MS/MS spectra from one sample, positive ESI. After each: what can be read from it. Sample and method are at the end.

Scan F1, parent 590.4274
High (25-100%): [121.0647 [C8H9O+],133.0861,165.0910 [C10H13O2+],247.2065 [C17H27O+],291.2322 [C19H31O2+]]
Mid (5-25%): [98.8869,131.0701 [C6H11O3+],147.0808 [C10H11O+],148.1444,177.1127,209.1178 [C12H17O3+],290.9832,325.7070,523.1468]
ID: Tentatively CCCCCCCCCc1ccc(OCCOCCOCCOCCOCCOCCOCCOCCO)cc1 or a related isomer (C31H56O9, [M+NH4]+). (p = 0.52). It comes off at 14.4 min.
Chance of each structure for C31H56O9 [M+NH4]+: CCCCCCCCCc1ccc(OCCOCCOCCOCCOCCOCCOCCOCCO)cc1, p=0.34; CCC(C)CCC(CC)c1ccc(OCCOCCOCCOCCOCCOCCOCCOCCO)cc1, p=0.04; CCCCCCC(C)(C)c1ccc(OCCOCCOCCOCCOCCOCCOCCOCCO)cc1, p=0.04; CCCCC(CCCC)c1ccc(OCCOCCOCCOCCOCCOCCOCCOCCO)cc1, p=0.03; something else, p=0.55

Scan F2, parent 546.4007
High (25-100%): [133.0861,165.0916 [C10H13O2+],247.2067 [C17H27O+],291.2321 [C19H31O2+]]
Mid (5-25%): [121.0649 [C8H9O+],147.0809 [C10H11O+],177.1125,209.1177 [C12H17O3+],335.2610,341.2221,403.2367,415.0871,529.3813,539.6260]
ID: Tentatively CCCCCCCCCc1ccc(OCCOCCOCCOCCOCCOCCOCCO)cc1 or a related isomer (C29H52O8, [M+NH4]+). (p = 0.51). It comes off at 14.4 min.
Chance of each structure for C29H52O8 [M+NH4]+: CCCCCCCCCc1ccc(OCCOCCOCCOCCOCCOCCOCCO)cc1, p=0.21; CCCCCCC(C)(C)c1ccc(OCCOCCOCCOCCOCCOCCOCCO)cc1, p=0.17; something else, p=0.62

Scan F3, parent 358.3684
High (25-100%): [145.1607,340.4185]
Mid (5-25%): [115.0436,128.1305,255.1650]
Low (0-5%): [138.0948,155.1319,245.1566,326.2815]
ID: Ion formula probably C22H48NO2+. Much of the strong signal is not assigned to this ion. It comes off at 14.4 min.

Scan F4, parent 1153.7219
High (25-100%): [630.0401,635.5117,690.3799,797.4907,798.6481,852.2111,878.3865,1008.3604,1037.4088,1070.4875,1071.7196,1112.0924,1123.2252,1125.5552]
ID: Ion formula probably C57H105N2O21+. Another ion of the same compound would help confirm this. Much of the strong signal is not assigned to this ion. It comes off at 14.4 min.

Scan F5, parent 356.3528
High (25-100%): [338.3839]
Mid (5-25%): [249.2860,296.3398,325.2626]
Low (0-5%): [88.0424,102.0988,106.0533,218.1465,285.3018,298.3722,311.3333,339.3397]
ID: Ion formula probably C22H46NO2+. Much of the strong signal is not assigned to this ion. It comes off at 14.4 min.

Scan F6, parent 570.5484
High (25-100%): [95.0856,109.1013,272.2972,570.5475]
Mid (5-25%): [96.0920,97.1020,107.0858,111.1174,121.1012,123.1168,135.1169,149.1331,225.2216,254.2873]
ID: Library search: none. No formula scored well. By mass alone: 149.1331 C11H17+, 135.1169 C10H15+, 123.1168 C9H15+, 121.1012 C9H13+, 111.1174 C8H15+, 109.1013 C8H13+, 107.0858 C8H11+, 95.0856 C7H11+. It comes off at 14.4 min.

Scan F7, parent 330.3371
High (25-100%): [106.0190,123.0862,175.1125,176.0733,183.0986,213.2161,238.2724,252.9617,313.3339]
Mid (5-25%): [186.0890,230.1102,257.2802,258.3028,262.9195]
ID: Composition C20H44NO2+; not identified further. Much of the strong signal is not assigned to this ion. It comes off at 14.5 min.

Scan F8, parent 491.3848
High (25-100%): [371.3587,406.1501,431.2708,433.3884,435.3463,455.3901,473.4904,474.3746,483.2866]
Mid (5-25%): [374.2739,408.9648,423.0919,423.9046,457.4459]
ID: Composition C29H51N2O4+; not identified further. A better scan would help confirm this. Much of the strong signal is not assigned to this ion. It comes off at 14.5 min.

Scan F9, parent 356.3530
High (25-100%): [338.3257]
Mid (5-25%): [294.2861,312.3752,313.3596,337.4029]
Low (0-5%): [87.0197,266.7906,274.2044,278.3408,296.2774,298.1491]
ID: Ion formula probably C22H46NO2+. Much of the strong signal is not assigned to this ion. It comes off at 14.6 min.

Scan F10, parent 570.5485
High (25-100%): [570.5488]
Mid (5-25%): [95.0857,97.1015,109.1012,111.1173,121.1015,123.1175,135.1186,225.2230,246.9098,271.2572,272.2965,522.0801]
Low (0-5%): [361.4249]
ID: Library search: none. No formula scored well. By mass alone: 123.1175 C9H15+, 121.1015 C9H13+, 111.1173 C8H15+, 109.1012 C8H13+, 97.1015 C7H13+, 95.0857 C7H11+. It comes off at 14.6 min.

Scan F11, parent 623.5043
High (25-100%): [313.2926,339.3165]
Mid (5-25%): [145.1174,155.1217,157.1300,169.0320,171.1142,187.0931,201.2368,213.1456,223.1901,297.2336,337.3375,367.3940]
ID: Ion formula probably C41H67O4+. A better scan would help confirm this. Much of the strong signal is not assigned to this ion. It comes off at 14.6 min.

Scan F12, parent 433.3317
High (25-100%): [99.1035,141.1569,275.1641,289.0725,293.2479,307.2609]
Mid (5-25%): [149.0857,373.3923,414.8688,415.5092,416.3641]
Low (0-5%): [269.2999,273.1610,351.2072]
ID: Ion formula probably C27H45O4+. Much of the strong signal is not assigned to this ion. It comes off at 14.7 min.

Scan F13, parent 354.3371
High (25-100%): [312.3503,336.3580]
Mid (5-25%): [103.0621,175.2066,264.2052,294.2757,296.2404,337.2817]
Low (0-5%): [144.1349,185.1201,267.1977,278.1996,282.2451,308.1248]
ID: Ion formula probably C22H44NO2+. Much of the strong signal is not assigned to this ion. It comes off at 14.7 min.

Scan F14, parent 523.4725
High (25-100%): [95.0856 [C7H11+],109.1017 [C8H13+],523.4750 [C33H63O4+ precursor]]
Mid (5-25%): [97.1020 [C7H13+],97.8573,123.1173 [C9H15+],125.1332 [C9H17+],137.1330 [C10H17+],211.2065 [C14H27O+],239.2395,240.1585,266.7465,449.9904,465.7831]
ID: Ion formula probably C33H63O4+. It comes off at 14.7 min.

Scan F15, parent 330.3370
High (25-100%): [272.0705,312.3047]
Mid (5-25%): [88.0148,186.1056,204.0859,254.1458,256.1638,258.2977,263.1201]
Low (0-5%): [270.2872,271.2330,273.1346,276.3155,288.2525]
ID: Ion formula probably C20H44NO2+. It comes off at 14.7 min.

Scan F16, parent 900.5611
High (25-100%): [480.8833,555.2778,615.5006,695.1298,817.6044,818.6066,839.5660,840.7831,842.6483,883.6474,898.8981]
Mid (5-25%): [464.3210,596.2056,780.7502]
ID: Ion formula probably C47H83NO13P+. A better scan would help confirm this. Much of the strong signal is not assigned to this ion. It comes off at 14.7 min.

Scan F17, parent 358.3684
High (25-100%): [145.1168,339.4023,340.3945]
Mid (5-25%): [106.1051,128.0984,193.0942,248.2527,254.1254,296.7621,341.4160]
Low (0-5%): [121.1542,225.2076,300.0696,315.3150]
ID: Ion formula probably C22H48NO2+. It comes off at 14.7 min.

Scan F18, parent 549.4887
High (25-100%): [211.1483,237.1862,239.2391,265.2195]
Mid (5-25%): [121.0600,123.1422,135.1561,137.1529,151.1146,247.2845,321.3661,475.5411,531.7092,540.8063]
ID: Ion formula probably C35H65O4+. Much of the strong signal is not assigned to this ion. It comes off at 14.7 min.

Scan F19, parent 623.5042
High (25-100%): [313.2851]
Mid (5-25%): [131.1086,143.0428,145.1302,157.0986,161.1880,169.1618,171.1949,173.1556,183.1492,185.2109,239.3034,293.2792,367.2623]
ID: Composition C41H67O4+; not identified further. A better scan would help confirm this. Much of the strong signal is not assigned to this ion. It comes off at 14.8 min.

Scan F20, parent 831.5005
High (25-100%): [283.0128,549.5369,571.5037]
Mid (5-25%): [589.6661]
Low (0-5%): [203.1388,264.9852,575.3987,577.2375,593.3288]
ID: Ion C41H77NaO13P+, likely [M+Na]+ of C41H77O13P; structure open. Likely class: Glycerophospholipids. A better scan would help confirm this. (p = 0.86). It comes off at 14.8 min.

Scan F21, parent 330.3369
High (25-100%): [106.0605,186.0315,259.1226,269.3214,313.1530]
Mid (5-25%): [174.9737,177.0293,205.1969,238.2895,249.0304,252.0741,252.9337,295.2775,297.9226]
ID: Composition C20H44NO2+; not identified further. Much of the strong signal is not assigned to this ion. It comes off at 14.9 min.

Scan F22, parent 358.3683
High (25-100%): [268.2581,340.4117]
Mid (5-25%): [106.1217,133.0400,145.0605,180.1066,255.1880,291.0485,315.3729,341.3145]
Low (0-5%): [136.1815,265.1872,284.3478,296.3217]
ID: Ion formula probably C22H48NO2+. Much of the strong signal is not assigned to this ion. It comes off at 14.9 min.

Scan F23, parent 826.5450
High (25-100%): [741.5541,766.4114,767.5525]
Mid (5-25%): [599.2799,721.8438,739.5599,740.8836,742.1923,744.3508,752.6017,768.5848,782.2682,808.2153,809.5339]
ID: Ion formula probably C41H81NO13P+. Another ion of the same compound would help confirm this. It comes off at 15.0 min.

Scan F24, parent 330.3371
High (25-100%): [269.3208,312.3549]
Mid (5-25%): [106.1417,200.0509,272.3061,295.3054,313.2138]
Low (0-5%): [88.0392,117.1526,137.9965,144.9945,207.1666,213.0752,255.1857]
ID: Composition C20H44NO2+; not identified further. Much of the strong signal is not assigned to this ion. It comes off at 15.0 min.

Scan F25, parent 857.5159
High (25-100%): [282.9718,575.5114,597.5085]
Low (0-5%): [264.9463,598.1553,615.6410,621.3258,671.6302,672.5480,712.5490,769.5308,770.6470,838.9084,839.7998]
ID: Likely the lipid PI 34:2 (C43H79O13P, [M+Na]+). A better scan would help confirm this. (p = 0.70). It comes off at 15.0 min.

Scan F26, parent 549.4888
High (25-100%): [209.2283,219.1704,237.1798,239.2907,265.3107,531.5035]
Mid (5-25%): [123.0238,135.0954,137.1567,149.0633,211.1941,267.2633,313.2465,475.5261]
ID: Ion formula probably C35H65O4+. A better scan would help confirm this. Much of the strong signal is not assigned to this ion. It comes off at 15.1 min.

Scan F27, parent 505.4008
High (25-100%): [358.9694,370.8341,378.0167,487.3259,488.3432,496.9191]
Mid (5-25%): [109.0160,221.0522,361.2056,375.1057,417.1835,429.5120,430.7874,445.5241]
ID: Ion formula probably C30H53N2O4+. A better scan would help confirm this. Much of the strong signal is not assigned to this ion. It comes off at 15.1 min.

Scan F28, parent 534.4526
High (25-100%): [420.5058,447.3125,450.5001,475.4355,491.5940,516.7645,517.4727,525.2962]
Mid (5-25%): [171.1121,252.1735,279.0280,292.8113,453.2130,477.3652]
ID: Ion formula probably C33H60NO4+. Much of the strong signal is not assigned to this ion. It comes off at 15.2 min.

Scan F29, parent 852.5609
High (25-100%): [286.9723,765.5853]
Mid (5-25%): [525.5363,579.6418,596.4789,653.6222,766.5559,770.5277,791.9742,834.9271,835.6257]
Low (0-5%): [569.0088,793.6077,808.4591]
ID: Ion formula probably C43H83NO13P+. Another ion of the same compound would help confirm this. It comes off at 15.2 min.

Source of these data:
Source: Homo sapiens
Acquired on: LTQ Orbitrap Velos
Treatment: viral protein ORF3a plasmid
Material: cells
Strain: HEK293T
Time: 48 h
Study: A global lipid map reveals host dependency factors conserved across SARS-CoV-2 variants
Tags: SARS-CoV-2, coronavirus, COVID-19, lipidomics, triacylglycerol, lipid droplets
